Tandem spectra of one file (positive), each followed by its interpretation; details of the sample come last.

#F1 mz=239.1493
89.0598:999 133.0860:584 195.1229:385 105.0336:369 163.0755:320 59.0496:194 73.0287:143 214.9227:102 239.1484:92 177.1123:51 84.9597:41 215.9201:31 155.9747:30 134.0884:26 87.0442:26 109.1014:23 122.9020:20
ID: Likely pentaethylene glycol, OCCOCCOCCOCCOCCO or a close isomer (C10H22O6, [M+H]+). RT 3 s.
Structure candidates for C10H22O6 [M+H]+, most likely first: pentaethylene glycol, OCCOCCOCCOCCOCCO, p=47%; other, p=53%
Assigned peaks: 239.1484 C10H23O6+ (precursor); 195.1229 C8H19O5+; 177.1123 C8H17O4+; 133.0860 C6H13O3+; 105.0336 C7H5O+; 89.0598 C4H9O2+; 73.0287 C3H5O2+; 59.0496 C3H7O+

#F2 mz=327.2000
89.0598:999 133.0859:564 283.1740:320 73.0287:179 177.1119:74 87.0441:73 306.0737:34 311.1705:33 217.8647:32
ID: Tentatively heptaethylene glycol, OCCOCCOCCOCCOCCOCCOCCO (C14H30O8, [M+H]+). RT 4 s.
Structure candidates for C14H30O8 [M+H]+, most likely first: heptaethylene glycol, OCCOCCOCCOCCOCCOCCOCCO, p=59%; other, p=41%
Assigned peaks: 283.1740 C12H27O7+; 177.1119 C8H17O4+; 133.0859 C6H13O3+; 89.0598 C4H9O2+; 87.0441 C4H7O2+; 73.0287 C3H5O2+

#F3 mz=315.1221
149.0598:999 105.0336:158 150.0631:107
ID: [M+H]+ of C18H18O5, probably Diethylene glycol dibenzoate, O=C(OCCOCCOC(=O)c1ccccc1)c1ccccc1. RT 13 s.
Structure candidates for C18H18O5 [M+H]+, most likely first: Diethylene glycol dibenzoate, O=C(OCCOCCOC(=O)c1ccccc1)c1ccccc1, p=84%; other, p=16%
Assigned peaks: 149.0598 C9H9O2+ (piece *CCOC(=O)c1ccccc1); 105.0336 C7H5O+ benzoyl

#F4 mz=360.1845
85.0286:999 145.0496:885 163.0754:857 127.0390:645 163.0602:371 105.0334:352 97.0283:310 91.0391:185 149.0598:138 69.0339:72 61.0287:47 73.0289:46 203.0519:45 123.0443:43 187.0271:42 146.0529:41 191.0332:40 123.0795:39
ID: Tentative composition C13H30NO10+. This scan alone may not settle the call. RT 25 s.
Assigned peaks: 191.0332 C10H7O4+; 163.0754 C10H11O2+; 163.0602 C6H11O5+; 149.0598 C9H9O2+; 145.0496 C6H9O4+; 127.0390 C6H7O3+; 123.0443 C7H7O2+; 105.0334 C7H5O+; 97.0283 C5H5O2+; 91.0391 C3H7O3+; 85.0286 C4H5O2+; 73.0289 C3H5O2+; 69.0339 C4H5O+; 61.0287 C2H5O2+

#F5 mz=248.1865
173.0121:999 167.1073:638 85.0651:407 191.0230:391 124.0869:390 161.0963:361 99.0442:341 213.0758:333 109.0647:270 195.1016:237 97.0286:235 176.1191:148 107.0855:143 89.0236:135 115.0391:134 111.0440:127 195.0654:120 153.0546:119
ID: The ion is C12H26NO4+. This scan alone may not settle the call. RT 32 s.

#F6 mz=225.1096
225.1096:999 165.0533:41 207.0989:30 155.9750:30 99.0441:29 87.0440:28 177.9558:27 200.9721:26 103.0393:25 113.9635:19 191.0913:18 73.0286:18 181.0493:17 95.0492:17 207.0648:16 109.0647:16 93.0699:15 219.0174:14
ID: C10H18NaO4+; most likely C10H18O4 as [M+Na]+. No structure assigned. RT 32 s.

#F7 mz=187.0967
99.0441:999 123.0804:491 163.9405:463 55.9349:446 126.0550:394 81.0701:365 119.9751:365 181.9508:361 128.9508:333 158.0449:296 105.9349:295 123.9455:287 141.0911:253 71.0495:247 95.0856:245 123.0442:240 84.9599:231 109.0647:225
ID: C9H15O4+; most likely C9H14O4 as [M+H]+. No structure assigned. RT 36 s.

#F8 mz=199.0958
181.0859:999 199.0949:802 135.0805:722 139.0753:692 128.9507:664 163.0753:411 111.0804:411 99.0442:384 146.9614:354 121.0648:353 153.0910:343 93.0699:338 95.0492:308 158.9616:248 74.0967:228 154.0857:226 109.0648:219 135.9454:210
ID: Neutral losses: H2O to 181.0859, 2 H2O to 163.0753, C2H4O2 to 139.0753, CH2O2 + H2O to 135.0805. By mass alone: 93.0699 C7H9+. No formula scored well. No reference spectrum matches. RT 39 s.

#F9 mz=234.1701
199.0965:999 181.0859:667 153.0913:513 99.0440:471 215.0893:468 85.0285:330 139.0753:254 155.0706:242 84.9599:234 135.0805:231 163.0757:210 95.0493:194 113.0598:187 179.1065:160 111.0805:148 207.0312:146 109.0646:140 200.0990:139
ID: C11H24NO4+; most likely C11H20O4 as [M+NH4]+. No structure assigned. RT 39 s.

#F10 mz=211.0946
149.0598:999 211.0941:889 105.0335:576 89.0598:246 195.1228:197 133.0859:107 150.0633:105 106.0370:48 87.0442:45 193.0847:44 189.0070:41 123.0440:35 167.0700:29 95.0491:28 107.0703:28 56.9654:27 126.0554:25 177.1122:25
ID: The ion is C9H16NaO4+. This ion alone may not settle the call. RT 39 s.

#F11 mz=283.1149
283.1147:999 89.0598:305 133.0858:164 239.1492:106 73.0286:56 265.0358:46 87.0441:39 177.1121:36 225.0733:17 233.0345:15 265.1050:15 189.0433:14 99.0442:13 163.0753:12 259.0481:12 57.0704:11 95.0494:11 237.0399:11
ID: Tentative composition C12H20NaO6+. RT 41 s.
Assigned peaks: 283.1147 C12H20NaO6+ (precursor); 265.1050 C12H18NaO5+; 225.0733 C9H14NaO5+; 177.1121 C8H17O4+; 163.0753 C10H11O2+; 133.0858 C6H13O3+; 99.0442 C5H7O2+; 89.0598 C4H9O2+; 87.0441 C4H7O2+; 73.0286 C3H5O2+

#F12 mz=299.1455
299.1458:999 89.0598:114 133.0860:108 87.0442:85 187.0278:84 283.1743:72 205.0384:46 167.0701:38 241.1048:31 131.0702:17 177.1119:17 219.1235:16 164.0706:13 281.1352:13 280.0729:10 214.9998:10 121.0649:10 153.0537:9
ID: Tentative composition C13H24NaO6+. This scan alone may not settle the call. RT 44 s.
Assigned peaks: 299.1458 C13H24NaO6+ (precursor); 281.1352 C13H22NaO5+; 241.1048 C10H18NaO5+; 219.1235 C10H19O5+; 177.1119 C8H17O4+; 133.0860 C6H13O3+; 131.0702 C6H11O3+; 121.0649 C8H9O+; 89.0598 C4H9O2+; 87.0442 C4H7O2+

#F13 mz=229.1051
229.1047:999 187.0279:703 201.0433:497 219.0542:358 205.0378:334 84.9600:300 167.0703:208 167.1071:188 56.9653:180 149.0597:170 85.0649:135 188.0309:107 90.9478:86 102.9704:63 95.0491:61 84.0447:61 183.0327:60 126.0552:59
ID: The ion is C9H18NaO5+. This scan alone may not settle the call. Much of the strong signal is not assigned to this ion. RT 45 s.

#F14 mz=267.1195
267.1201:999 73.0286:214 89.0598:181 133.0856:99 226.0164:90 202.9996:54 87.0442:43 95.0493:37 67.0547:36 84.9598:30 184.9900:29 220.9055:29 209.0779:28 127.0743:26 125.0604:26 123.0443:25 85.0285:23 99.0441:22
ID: C12H20NaO5+; most likely C12H20O5 as [M+Na]+. No structure assigned. RT 46 s.
Assigned peaks: 267.1201 C12H20NaO5+ (precursor); 209.0779 C9H14NaO4+; 133.0856 C6H13O3+; 125.0604 C7H9O2+; 123.0443 C7H7O2+; 99.0441 C5H7O2+; 95.0493 C6H7O+; 89.0598 C4H9O2+; 87.0442 C4H7O2+; 85.0285 C4H5O2+; 73.0286 C3H5O2+; 67.0547 C5H7+

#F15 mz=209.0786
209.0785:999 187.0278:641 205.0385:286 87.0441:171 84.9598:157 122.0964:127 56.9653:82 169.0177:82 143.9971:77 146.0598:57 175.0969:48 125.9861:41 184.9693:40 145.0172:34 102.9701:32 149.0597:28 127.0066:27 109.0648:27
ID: The ion is C9H14NaO4+. This ion alone may not settle the call. RT 47 s.

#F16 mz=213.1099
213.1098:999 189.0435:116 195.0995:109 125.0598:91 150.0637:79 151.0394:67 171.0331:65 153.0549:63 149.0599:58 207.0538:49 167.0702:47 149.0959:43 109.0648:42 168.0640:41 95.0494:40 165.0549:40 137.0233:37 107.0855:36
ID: Tentative composition C9H18NaO4+. This spectrum alone may not be enough to confirm it. RT 50 s.

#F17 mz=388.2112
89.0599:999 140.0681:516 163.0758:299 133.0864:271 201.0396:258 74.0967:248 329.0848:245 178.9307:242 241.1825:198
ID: Tentative composition C22H30NO5+. This scan alone may not settle the call. RT 50 s.
Assigned peaks: 241.1825 C17H23N+•; 163.0758 C10H11O2+; 74.0967 C4H12N+

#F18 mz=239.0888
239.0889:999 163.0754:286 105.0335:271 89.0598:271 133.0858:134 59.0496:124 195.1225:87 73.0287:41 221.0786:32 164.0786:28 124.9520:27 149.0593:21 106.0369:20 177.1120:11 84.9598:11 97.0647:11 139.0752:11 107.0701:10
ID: Tentative composition C10H16NaO5+. This scan alone may not settle the call. RT 51 s.
Assigned peaks: 239.0889 C10H16NaO5+ (precursor); 221.0786 C10H14NaO4+; 163.0754 C10H11O2+; 149.0593 C9H9O2+; 133.0858 C6H13O3+; 105.0335 C7H5O+; 89.0598 C4H9O2+; 73.0287 C3H5O2+; 59.0496 C3H7O+

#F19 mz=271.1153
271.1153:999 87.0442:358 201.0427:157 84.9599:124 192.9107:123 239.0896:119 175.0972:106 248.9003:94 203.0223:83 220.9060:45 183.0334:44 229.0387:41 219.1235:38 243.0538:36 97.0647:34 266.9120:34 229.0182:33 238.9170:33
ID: The ion is C11H20NaO6+. This scan alone may not settle the call. RT 51 s.

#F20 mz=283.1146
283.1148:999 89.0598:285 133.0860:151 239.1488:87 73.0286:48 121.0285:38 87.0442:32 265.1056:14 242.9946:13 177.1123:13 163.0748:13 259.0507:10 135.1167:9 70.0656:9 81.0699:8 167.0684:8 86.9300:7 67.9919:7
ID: Tentative composition C12H20NaO6+. RT 52 s.
Assigned peaks: 283.1148 C12H20NaO6+ (precursor); 265.1056 C12H18NaO5+; 177.1123 C8H17O4+; 163.0748 C10H11O2+; 133.0860 C6H13O3+; 121.0285 C7H5O2+; 89.0598 C4H9O2+; 87.0442 C4H7O2+; 73.0286 C3H5O2+

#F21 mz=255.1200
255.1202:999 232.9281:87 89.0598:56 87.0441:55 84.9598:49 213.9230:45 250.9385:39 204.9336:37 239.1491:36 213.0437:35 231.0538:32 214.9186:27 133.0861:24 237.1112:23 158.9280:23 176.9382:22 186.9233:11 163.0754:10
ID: Tentative composition C11H20NaO5+. This scan alone may not settle the call. RT 53 s.

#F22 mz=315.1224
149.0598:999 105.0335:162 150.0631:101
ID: [M+H]+ of C18H18O5, probably Diethylene glycol dibenzoate, O=C(OCCOCCOC(=O)c1ccccc1)c1ccccc1. RT 53 s.
Structure candidates for C18H18O5 [M+H]+, most likely first: Diethylene glycol dibenzoate, O=C(OCCOCCOC(=O)c1ccccc1)c1ccccc1, p=84%; other, p=16%
Assigned peaks: 149.0598 C9H9O2+ (piece *CCOC(=O)c1ccccc1); 105.0335 C7H5O+ benzoyl

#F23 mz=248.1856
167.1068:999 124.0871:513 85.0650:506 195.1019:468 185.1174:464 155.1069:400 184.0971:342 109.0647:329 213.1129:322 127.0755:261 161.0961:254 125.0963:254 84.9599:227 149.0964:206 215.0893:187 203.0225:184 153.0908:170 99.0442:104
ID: C12H26NO4+; most likely C12H22O4 as [M+NH4]+. No structure assigned. RT 54 s.
Assigned peaks: 185.1174 C10H17O3+; 167.1068 C10H15O2+; 155.1069 C9H15O2+; 153.0908 C9H13O2+; 149.0964 C10H13O+; 127.0755 C7H11O2+; 125.0963 C8H13O+; 109.0647 C7H9O+; 99.0442 C5H7O2+; 85.0650 C5H9O+

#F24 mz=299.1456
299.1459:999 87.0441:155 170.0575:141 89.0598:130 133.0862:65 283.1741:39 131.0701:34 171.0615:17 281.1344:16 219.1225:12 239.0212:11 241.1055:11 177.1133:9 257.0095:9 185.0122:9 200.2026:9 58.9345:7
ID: Neutral losses: H2O to 281.1344. By mass alone: 133.0862 C6H13O3+, 89.0598 C4H9O2+, 87.0441 C4H7O2+. Often a marker: 133.0862 (polyethylene glycol unit), 89.0598 (polyethylene glycol unit); isomers are possible. No formula scored well. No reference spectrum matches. RT 54 s.

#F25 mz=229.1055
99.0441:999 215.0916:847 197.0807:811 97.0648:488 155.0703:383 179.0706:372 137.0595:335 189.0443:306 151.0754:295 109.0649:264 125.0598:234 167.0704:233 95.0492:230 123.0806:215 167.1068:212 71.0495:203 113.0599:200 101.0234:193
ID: C11H17O5+; most likely C11H16O5 as [M+H]+. No structure assigned. This scan alone may not settle the call. RT 56 s.
Assigned peaks: 215.0916 C10H15O5+; 197.0807 C10H13O4+; 179.0706 C10H11O3+; 167.1068 C10H15O2+; 167.0704 C9H11O3+; 155.0703 C8H11O3+; 151.0754 C9H11O2+; 137.0595 C8H9O2+; 125.0598 C7H9O2+; 123.0806 C8H11O+; 113.0599 C6H9O2+; 109.0649 C7H9O+; 101.0234 C4H5O3+; 99.0441 C5H7O2+; 97.0648 C6H9O+; 95.0492 C6H7O+; 71.0495 C4H7O+

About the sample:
Sample origin: Homo sapiens
Instrument: Q Exactive
Time: day 1
Material: oral cavity swab
Method: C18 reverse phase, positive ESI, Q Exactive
Extract: ethanol-water (9:1)
